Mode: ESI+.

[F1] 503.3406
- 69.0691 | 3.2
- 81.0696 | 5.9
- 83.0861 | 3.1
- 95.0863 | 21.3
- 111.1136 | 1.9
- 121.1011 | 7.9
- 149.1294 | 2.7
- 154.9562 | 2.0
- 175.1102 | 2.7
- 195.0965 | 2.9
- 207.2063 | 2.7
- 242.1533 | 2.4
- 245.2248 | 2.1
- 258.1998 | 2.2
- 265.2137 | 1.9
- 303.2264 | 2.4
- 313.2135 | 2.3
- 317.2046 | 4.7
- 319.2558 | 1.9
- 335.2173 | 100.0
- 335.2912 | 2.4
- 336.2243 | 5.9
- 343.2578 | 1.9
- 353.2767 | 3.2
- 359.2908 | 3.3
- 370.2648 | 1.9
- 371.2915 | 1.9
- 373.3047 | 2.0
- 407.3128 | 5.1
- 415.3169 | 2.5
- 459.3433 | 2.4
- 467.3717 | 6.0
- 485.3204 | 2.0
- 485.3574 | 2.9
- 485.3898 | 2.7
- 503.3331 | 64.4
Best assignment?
Fragments with one fitting formula: 121.1011 C9H13+, 81.0696 C6H9+.

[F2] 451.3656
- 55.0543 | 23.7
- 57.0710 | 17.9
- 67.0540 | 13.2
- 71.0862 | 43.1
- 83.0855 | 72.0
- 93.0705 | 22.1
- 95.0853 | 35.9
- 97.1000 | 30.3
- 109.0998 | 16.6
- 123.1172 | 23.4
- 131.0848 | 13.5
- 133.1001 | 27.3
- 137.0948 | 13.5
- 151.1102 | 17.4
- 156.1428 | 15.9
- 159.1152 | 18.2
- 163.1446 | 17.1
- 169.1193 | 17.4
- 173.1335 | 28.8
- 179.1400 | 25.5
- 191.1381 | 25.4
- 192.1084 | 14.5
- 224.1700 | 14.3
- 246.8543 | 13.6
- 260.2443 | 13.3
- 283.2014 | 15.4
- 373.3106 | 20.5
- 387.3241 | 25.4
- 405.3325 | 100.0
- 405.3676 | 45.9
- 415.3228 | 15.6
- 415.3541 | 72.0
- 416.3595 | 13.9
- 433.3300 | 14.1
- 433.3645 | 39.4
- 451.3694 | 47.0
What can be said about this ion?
Fragments with one fitting formula: 95.0853 C7H11+, 83.0855 C6H11+, 67.0540 C5H7+, 55.0543 C4H7+.

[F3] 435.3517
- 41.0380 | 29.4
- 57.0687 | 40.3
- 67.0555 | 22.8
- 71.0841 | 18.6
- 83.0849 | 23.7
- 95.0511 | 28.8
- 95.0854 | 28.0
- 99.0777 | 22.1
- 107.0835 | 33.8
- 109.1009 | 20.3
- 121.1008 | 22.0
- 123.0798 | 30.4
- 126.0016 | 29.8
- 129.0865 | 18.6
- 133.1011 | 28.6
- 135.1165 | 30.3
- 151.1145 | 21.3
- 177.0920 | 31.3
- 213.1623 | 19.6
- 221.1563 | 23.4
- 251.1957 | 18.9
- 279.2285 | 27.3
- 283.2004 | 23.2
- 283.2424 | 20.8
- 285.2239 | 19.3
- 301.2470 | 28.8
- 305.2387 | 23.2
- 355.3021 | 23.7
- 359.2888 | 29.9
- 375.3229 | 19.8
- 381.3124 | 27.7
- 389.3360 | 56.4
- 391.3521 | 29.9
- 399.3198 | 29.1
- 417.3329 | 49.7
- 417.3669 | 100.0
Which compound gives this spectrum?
Fragments with one fitting formula: 135.1165 C10H15+, 133.1011 C10H13+, 123.0798 C8H11O+, 121.1008 C9H13+, 109.1009 C8H13+, 95.0854 C7H11+.

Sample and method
Organism or sample type: Homo sapiens
Instrument: 6545 Q-TOF LC/MS
Dataset: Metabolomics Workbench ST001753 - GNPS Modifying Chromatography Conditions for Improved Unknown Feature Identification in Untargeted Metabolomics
Keywords: GNPS
MassIVE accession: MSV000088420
